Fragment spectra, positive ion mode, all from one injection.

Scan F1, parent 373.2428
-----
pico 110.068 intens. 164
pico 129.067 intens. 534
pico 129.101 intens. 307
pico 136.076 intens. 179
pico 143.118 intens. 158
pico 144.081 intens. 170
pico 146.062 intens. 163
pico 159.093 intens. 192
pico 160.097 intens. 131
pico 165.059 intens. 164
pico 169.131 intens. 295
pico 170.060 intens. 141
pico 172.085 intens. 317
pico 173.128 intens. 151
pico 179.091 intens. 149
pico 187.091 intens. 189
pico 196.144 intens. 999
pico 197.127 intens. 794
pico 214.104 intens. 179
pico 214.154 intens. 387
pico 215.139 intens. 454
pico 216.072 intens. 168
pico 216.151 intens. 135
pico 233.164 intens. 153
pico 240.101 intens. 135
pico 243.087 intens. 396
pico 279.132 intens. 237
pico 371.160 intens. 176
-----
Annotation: C17H33N4O5+; most likely C17H32N4O5 as [M+H]+. No structure assigned. A better scan would help confirm this. Confidence 0.81. Retention 3.2 min.
Assigned peaks: m/z 129.101 C6H13N2O+; m/z 136.076 C8H10NO+; m/z 143.118 C7H15N2O+; m/z 144.081 C10H10N+; m/z 160.097 C7H14NO3+; m/z 170.060 C11H8NO+; m/z 173.128 C8H17N2O2+; m/z 196.144 C10H18N3O+; m/z 197.127 C10H17N2O2+; m/z 214.154 C10H20N3O2+; m/z 215.139 C10H19N2O3+; m/z 233.164 C14H21N2O+

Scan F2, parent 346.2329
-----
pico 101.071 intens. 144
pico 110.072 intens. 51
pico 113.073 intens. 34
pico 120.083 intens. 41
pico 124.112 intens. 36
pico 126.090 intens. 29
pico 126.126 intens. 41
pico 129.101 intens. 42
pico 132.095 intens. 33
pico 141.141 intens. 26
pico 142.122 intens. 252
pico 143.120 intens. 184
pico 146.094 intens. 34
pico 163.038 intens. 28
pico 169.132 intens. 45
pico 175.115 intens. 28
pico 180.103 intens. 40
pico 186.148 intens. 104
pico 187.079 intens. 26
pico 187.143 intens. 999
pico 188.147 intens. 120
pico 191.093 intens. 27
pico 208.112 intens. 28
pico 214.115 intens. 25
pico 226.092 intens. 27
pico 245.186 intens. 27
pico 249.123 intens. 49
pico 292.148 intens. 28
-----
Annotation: [M+H]+ of C16H31N3O5; a weak lead is Thr-Leu-Ile, CCC(C)C(NC(=O)C(CC(C)C)NC(=O)C(N)C(C)O)C(=O)O or something close to it. Likely class: Polypeptides. Confidence 0.50. Retention 3.3 min.
Assigned peaks: m/z 101.071 C4H9N2O+; m/z 126.126 C8H16N+; m/z 129.101 C6H13N2O+; m/z 142.122 C8H16NO+; m/z 169.132 C9H17N2O+; m/z 186.148 C10H20NO2+; m/z 187.143 C9H19N2O2+
Possible structures for C16H31N3O5 [M+H]+ (probability): Thr-Ile-Leu, CCC(C)C(NC(=O)C(N)C(C)O)C(=O)NC(CC(C)C)C(=O)O, p=0.10; Thr-Ile-Ile, CCC(C)C(NC(=O)C(NC(=O)C(N)C(C)O)C(C)CC)C(=O)O, p=0.08; Thr-Leu-Ile, CCC(C)C(NC(=O)C(CC(C)C)NC(=O)C(N)C(C)O)C(=O)O, p=0.05; Thr-Leu-Leu, CC(C)CC(NC(=O)C(CC(C)C)NC(=O)C(N)C(C)O)C(=O)O, p=0.04; other, p=0.73

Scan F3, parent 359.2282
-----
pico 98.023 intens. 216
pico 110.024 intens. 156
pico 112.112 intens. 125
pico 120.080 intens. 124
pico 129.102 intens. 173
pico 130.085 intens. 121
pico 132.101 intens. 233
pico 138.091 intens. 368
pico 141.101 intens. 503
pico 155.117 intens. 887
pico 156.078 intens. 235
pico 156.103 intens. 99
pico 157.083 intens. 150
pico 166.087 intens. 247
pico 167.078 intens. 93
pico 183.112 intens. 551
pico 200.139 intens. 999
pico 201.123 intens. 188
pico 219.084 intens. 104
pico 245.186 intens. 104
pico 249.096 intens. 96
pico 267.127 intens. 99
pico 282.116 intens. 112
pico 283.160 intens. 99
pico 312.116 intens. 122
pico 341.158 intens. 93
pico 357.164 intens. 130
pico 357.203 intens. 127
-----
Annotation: [M+H]+ of C16H30N4O5; a weak lead is Asn-Ile-Leu, CCC(C)C(NC(=O)C(N)CC(N)=O)C(=O)NC(CC(C)C)C(=O)O or something close to it. Likely class: Polypeptides. Confidence 0.51. Retention 3.4 min.
Assigned peaks: m/z 98.023 C4H4NO2+; m/z 110.024 C5H4NO2+; m/z 112.112 C7H14N+; m/z 120.080 C8H10N+; m/z 129.102 C6H13N2O+; m/z 130.085 C6H12NO2+; m/z 132.101 C6H14NO2+; m/z 138.091 C8H12NO+; m/z 141.101 C7H13N2O+; m/z 155.117 C8H15N2O+; m/z 166.087 C9H12NO2+; m/z 183.112 C9H15N2O2+; m/z 200.139 C9H18N3O2+; m/z 201.123 C9H17N2O3+; m/z 245.186 C12H25N2O3+

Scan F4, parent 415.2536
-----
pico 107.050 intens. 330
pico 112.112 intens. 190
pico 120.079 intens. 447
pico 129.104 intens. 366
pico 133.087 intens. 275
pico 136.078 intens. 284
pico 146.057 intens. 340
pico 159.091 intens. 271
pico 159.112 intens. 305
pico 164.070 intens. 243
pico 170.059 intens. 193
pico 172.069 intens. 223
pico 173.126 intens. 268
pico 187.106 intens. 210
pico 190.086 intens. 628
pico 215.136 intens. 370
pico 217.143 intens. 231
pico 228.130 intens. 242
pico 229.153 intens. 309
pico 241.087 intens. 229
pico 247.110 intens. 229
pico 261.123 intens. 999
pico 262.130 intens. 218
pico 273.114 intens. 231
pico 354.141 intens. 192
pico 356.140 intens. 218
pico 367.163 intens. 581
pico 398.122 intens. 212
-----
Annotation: Small ions: 159.091 C10H11N2+, 112.112 C7H14N+, 107.050 C7H7O+. Commonly read as 159.091 (tryptophan immonium), though other structures fit. Retention 3.4 min.

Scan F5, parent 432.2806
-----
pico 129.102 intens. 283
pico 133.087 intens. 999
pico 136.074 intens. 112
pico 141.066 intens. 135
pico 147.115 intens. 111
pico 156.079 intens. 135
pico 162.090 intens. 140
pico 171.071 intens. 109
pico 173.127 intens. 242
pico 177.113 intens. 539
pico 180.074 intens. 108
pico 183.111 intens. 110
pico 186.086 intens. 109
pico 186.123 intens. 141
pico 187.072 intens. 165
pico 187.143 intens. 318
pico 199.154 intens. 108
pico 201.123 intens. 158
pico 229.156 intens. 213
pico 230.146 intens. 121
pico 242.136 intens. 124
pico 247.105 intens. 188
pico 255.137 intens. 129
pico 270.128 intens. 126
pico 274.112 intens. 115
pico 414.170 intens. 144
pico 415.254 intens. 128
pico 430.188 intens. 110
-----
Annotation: The ion is C18H42NO10+. A better scan would help confirm this. Retention 3.4 min.

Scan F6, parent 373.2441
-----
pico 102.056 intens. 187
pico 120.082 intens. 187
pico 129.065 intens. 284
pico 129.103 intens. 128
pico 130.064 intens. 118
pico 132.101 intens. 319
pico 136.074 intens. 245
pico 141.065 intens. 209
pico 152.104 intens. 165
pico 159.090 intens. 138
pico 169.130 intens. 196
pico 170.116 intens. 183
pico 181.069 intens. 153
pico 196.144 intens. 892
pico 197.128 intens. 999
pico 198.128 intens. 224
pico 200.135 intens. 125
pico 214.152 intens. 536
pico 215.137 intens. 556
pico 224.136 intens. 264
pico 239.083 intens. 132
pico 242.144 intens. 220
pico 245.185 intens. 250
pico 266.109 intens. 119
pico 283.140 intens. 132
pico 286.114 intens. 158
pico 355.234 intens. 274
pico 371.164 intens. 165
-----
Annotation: C17H33N4O5+; most likely C17H32N4O5 as [M+H]+. No structure assigned. Confidence 0.83. Retention 3.4 min.
Assigned peaks: m/z 102.056 C4H8NO2+; m/z 120.082 C8H10N+; m/z 129.065 C5H9N2O2+; m/z 130.064 C9H8N+; m/z 132.101 C6H14NO2+; m/z 141.065 C6H9N2O2+; m/z 152.104 C4H14N3O3+; m/z 170.116 C9H16NO2+; m/z 196.144 C10H18N3O+; m/z 197.128 C10H17N2O2+; m/z 215.137 C10H19N2O3+; m/z 245.185 C12H25N2O3+; m/z 355.234 C17H31N4O4+ (H2O lost)

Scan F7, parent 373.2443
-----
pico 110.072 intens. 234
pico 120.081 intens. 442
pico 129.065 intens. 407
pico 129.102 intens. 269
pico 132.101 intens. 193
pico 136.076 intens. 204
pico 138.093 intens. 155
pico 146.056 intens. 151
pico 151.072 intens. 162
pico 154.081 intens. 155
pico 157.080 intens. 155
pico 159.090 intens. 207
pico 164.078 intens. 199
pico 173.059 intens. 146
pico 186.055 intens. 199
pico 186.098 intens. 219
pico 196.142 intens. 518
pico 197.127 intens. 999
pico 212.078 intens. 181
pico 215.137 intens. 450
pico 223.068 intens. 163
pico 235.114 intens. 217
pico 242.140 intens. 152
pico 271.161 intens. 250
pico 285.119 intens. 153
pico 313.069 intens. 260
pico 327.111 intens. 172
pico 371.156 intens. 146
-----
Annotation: C17H33N4O5+; most likely C17H32N4O5 as [M+H]+. No structure assigned. A better scan would help confirm this. Confidence 0.81. Retention 3.5 min.
Assigned peaks: m/z 120.081 C8H10N+; m/z 129.065 C5H9N2O2+; m/z 129.102 C6H13N2O+; m/z 132.101 C6H14NO2+; m/z 136.076 C8H10NO+; m/z 146.056 C4H8N3O3+; m/z 154.081 C3H12N3O4+; m/z 173.059 C11H9O2+; m/z 186.055 C11H8NO2+; m/z 197.127 C10H17N2O2+; m/z 215.137 C10H19N2O3+

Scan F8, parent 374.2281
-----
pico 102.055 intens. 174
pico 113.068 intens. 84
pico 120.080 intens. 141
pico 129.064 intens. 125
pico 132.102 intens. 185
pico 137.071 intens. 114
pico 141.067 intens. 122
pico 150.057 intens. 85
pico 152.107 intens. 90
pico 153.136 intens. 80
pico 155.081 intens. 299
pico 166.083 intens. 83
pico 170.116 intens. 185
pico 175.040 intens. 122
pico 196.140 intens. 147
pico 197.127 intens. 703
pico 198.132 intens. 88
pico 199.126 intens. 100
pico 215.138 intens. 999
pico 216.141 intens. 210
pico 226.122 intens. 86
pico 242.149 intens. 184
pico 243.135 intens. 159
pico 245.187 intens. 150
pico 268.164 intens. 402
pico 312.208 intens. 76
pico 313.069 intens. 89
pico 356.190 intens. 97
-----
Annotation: C17H32N3O6+; most likely C17H31N3O6 as [M+H]+. No structure assigned. Confidence 0.84. Retention 3.5 min.
Assigned peaks: m/z 102.055 C4H8NO2+; m/z 120.080 C8H10N+; m/z 129.064 C5H9N2O2+; m/z 132.102 C6H14NO2+; m/z 137.071 C7H9N2O+; m/z 152.107 C9H14NO+; m/z 155.081 C7H11N2O2+; m/z 170.116 C9H16NO2+; m/z 175.040 C10H7O3+; m/z 197.127 C10H17N2O2+; m/z 215.138 C10H19N2O3+; m/z 226.122 C15H16NO+; m/z 242.149 C11H20N3O3+; m/z 243.135 C11H19N2O4+; m/z 268.164 C13H22N3O3+

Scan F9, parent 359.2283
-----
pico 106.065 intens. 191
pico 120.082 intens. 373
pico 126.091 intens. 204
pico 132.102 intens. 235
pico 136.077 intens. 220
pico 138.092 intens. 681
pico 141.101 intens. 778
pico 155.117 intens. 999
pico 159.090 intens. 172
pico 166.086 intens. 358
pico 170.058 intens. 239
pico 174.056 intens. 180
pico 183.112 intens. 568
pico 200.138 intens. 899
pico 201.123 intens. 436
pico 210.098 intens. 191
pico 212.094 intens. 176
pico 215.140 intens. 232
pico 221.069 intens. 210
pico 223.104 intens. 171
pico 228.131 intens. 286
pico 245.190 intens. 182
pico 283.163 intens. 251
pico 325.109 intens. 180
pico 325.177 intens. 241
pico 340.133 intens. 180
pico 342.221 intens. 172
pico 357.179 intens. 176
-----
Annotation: [M+H]+ of C16H30N4O5; a weak lead is Asn-Ile-Leu, CCC(C)C(NC(=O)C(N)CC(N)=O)C(=O)NC(CC(C)C)C(=O)O or something close to it. A better scan would help confirm this. Confidence 0.51. Retention 3.5 min.
Assigned peaks: m/z 106.065 C7H8N+; m/z 120.082 C8H10N+; m/z 126.091 C7H12NO+; m/z 132.102 C6H14NO2+; m/z 138.092 C8H12NO+; m/z 141.101 C7H13N2O+; m/z 155.117 C8H15N2O+; m/z 159.090 C10H11N2+; m/z 166.086 C9H12NO2+; m/z 174.056 C10H8NO2+; m/z 183.112 C9H15N2O2+; m/z 200.138 C9H18N3O2+; m/z 201.123 C9H17N2O3+; m/z 215.140 C10H19N2O3+; m/z 223.104 C6H15N4O5+; m/z 283.163 C14H23N2O4+ (C2H8N2O lost)

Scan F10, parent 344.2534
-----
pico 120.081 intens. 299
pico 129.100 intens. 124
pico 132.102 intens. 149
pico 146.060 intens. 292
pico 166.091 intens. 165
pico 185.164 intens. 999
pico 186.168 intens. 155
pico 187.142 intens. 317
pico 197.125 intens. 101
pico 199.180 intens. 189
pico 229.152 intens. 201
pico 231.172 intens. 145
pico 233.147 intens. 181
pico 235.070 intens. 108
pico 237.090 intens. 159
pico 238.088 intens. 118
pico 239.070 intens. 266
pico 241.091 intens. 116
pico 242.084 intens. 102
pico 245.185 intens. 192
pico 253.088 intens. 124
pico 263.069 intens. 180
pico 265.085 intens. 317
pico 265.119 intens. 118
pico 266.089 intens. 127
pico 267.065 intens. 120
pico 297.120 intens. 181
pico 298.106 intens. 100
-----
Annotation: The ion is C17H34N3O4+. A better scan would help confirm this. Some main peaks are unassigned, so the spectrum may be mixed. Retention 3.5 min.

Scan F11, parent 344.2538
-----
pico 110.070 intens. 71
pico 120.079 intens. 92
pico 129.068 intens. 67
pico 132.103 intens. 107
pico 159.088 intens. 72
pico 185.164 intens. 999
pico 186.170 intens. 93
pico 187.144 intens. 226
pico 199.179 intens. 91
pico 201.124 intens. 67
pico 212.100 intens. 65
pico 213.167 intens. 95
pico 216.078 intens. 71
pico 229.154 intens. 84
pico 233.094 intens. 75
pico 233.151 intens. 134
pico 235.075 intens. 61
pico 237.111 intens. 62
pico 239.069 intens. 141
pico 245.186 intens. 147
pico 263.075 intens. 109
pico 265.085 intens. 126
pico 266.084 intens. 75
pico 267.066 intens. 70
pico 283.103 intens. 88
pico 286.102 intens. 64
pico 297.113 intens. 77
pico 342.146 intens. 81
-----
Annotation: C17H34N3O4+; most likely C17H33N3O4 as [M+H]+. No structure assigned. Confidence 0.80. Retention 3.6 min.
Assigned peaks: m/z 110.070 C5H8N3+; m/z 120.079 C8H10N+; m/z 132.103 C6H14NO2+; m/z 185.164 C10H21N2O+; m/z 187.144 C9H19N2O2+; m/z 199.179 C11H23N2O+; m/z 229.154 C11H21N2O3+; m/z 233.151 C10H21N2O4+; m/z 245.186 C12H25N2O3+ (C5H9NO lost)
Possible structures for C17H33N3O4 [M+H]+ (probability): Val-Ile-Ile, CCC(C)C(NC(=O)C(NC(=O)C(N)C(C)C)C(C)CC)C(=O)O, p=0.30; Val-Leu-Ile, CCC(C)C(NC(=O)C(CC(C)C)NC(=O)C(N)C(C)C)C(=O)O, p=0.15; Val-Ile-Leu, CCC(C)C(NC(=O)C(N)C(C)C)C(=O)NC(CC(C)C)C(=O)O, p=0.06; other, p=0.49

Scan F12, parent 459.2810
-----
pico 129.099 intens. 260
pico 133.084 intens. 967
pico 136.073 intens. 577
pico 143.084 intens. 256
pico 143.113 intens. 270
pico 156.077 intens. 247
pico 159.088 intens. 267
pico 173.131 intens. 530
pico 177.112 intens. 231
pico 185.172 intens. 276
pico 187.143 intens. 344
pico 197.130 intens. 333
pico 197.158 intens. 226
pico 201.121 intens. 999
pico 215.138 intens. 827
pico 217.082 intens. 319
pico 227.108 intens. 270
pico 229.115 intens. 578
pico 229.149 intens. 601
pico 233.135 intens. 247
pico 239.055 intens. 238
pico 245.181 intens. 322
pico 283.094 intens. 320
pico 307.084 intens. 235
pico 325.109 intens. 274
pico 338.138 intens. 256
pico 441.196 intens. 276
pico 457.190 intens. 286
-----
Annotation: Ion formula probably C20H43O11+. This ion alone may not settle the call. Some main peaks are unassigned, so the spectrum may be mixed. Retention 3.6 min.

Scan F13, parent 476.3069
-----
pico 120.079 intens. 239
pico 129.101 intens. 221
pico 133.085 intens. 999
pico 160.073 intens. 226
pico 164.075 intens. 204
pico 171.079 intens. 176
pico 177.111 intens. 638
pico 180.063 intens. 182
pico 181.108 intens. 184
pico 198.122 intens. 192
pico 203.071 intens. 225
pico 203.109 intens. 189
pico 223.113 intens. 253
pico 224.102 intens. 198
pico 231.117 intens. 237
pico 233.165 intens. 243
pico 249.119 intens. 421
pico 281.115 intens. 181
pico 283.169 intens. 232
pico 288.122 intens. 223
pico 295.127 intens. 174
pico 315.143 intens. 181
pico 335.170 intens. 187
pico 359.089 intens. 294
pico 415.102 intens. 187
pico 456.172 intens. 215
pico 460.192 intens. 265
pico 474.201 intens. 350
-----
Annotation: Ion formula probably C20H46NO11+. A better scan would help confirm this. Some main peaks are unassigned, so the spectrum may be mixed. Retention 3.6 min.

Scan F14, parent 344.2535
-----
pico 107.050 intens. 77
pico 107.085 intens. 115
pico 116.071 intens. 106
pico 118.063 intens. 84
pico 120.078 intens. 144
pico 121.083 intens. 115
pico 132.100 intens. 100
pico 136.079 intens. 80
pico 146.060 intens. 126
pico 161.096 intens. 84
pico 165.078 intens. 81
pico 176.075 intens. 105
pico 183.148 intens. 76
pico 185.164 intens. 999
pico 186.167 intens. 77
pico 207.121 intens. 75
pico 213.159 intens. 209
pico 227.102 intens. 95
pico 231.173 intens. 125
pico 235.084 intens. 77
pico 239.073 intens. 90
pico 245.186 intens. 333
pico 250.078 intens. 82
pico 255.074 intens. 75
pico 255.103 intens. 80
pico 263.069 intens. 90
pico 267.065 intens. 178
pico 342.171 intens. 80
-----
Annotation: Ion formula probably C17H34N3O4+. Confidence 0.82. Retention 3.7 min.
Assigned peaks: m/z 107.085 C8H11+; m/z 116.071 C5H10NO2+; m/z 146.060 C9H8NO+; m/z 161.096 C11H13O+; m/z 183.148 C10H19N2O+; m/z 185.164 C10H21N2O+; m/z 213.159 C11H21N2O2+; m/z 231.173 C16H23O+; m/z 245.186 C12H25N2O3+ (C5H9NO lost)
Possible structures for C17H33N3O4 [M+H]+ (probability): Val-Ile-Leu, CCC(C)C(NC(=O)C(N)C(C)C)C(=O)NC(CC(C)C)C(=O)O, p=0.06; Val-Ile-Ile, CCC(C)C(NC(=O)C(NC(=O)C(N)C(C)C)C(C)CC)C(=O)O, p=0.04; Leu-Val-Ile, CCC(C)C(NC(=O)C(NC(=O)C(N)CC(C)C)C(C)C)C(=O)O, p=0.04; other, p=0.86

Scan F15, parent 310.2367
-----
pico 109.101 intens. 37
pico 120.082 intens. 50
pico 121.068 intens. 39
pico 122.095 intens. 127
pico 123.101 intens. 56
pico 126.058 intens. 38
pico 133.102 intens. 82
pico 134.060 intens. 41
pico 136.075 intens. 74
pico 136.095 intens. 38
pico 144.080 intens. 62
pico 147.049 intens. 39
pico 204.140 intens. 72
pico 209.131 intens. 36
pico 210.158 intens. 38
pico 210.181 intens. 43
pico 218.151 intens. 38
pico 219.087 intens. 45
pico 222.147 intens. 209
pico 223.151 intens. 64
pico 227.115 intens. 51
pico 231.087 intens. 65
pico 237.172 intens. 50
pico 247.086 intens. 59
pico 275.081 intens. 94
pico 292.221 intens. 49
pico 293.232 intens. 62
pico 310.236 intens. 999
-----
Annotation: Ion formula probably C18H32NO3+. Retention 3.7 min.

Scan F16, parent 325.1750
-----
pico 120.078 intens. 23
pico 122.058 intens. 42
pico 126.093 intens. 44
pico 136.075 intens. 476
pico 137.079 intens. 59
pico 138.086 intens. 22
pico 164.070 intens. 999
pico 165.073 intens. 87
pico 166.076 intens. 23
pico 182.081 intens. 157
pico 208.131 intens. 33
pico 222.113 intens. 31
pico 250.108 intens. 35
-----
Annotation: Ion formula probably C16H25N2O5+. This spectrum alone may not be enough to confirm it. Confidence 0.71. Retention 3.7 min.
Assigned peaks: m/z 136.075 C8H10NO+; m/z 164.070 C9H10NO2+; m/z 182.081 C9H12NO3+

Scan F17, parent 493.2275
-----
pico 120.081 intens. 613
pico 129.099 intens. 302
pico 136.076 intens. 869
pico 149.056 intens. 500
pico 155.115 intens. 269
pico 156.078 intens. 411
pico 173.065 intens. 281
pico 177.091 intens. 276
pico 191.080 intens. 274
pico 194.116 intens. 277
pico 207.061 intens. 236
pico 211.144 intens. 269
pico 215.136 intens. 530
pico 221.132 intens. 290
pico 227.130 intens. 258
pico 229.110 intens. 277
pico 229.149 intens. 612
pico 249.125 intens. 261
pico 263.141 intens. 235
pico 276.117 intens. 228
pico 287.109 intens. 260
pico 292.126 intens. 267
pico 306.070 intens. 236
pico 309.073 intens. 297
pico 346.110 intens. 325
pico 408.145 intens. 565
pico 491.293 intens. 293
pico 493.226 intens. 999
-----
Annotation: Small ions: 120.081 C8H10N+. Commonly read as 120.081 (phenylalanine immonium), though other structures fit. Retention 3.7 min.

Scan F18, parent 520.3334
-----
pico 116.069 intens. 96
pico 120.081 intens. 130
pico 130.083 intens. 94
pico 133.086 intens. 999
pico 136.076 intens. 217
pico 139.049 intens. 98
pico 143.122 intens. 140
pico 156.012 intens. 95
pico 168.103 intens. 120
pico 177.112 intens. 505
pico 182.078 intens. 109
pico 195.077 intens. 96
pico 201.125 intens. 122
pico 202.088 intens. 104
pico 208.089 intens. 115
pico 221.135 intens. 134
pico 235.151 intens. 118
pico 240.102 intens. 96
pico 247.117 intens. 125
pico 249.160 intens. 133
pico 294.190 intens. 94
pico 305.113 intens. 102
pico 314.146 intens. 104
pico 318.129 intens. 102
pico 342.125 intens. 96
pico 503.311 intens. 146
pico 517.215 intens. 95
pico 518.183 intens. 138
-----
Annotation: Ion formula probably C22H50NO12+. Confidence 0.75. Retention 3.8 min.
Assigned peaks: m/z 133.086 C6H13O3+; m/z 177.112 C8H17O4+; m/z 240.102 C15H14NO2+; m/z 247.117 C11H19O6+

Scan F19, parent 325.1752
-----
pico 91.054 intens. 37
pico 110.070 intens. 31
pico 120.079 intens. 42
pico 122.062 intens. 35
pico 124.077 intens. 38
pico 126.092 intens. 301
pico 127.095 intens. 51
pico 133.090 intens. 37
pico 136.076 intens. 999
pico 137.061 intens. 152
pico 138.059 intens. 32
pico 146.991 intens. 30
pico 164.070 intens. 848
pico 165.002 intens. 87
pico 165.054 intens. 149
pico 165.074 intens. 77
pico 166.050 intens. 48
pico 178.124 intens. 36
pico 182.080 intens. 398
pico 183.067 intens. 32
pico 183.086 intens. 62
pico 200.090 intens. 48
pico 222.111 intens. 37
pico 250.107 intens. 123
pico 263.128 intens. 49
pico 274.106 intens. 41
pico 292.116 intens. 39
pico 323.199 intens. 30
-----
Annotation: Ion formula probably C16H25N2O5+. This spectrum alone may not be enough to confirm it. Confidence 0.71. Retention 3.8 min.
Assigned peaks: m/z 120.079 C8H10N+; m/z 126.092 C7H12NO+; m/z 136.076 C8H10NO+; m/z 164.070 C9H10NO2+; m/z 165.054 C9H9O3+; m/z 166.050 C8H8NO3+; m/z 182.080 C9H12NO3+; m/z 200.090 C9H14NO4+; m/z 250.107 C13H16NO4+ (C3H9NO lost); m/z 263.128 C15H19O4+ (CH6N2O lost)

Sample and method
Organisms in the study include: Homo sapiens, Rattus norvegicus
Acquired on: maXis
Preparation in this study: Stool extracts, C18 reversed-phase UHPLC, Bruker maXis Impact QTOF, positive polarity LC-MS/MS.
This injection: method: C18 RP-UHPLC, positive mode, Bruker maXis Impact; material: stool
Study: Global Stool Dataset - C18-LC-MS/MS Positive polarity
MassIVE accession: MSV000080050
